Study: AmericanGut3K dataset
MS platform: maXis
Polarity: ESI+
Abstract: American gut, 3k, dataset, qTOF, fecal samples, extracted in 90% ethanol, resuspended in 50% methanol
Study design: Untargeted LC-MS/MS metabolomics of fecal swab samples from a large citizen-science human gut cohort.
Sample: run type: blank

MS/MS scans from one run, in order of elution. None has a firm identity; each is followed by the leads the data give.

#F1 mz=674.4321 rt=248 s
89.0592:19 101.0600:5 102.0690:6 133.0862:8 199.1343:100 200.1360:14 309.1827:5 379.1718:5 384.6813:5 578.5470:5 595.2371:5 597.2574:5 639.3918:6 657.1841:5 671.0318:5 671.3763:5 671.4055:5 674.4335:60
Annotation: Best ion formula, uncertain: C31H64NO14+. A better scan would help confirm this. (p = 0.80).
Peaks: 89.0592 C4H9O2+; 101.0600 C5H9O2+; 199.1343 C14H17N+•; 309.1827 C21H25O2+; 639.3918 C31H59O13+ loss of H2O + NH3; 674.4335 precursor

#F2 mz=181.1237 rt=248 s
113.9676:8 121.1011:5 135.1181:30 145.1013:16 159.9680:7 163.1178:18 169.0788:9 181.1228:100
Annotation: Ion C11H17O2+, likely [M+H]+ of C11H16O2; structure open.

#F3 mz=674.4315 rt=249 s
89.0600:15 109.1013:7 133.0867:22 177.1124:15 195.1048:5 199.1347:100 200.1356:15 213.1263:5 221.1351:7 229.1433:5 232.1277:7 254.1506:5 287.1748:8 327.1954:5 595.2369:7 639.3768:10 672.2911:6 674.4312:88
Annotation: Best ion formula, uncertain: C31H64NO14+. A better scan would help confirm this. (p = 0.80).
Peaks: 89.0600 C4H9O2+; 109.1013 C8H13+; 199.1347 C14H17N+•; 213.1263 C15H17O+; 229.1433 C12H21O4+; 327.1954 C21H27O3+; 674.4312 precursor
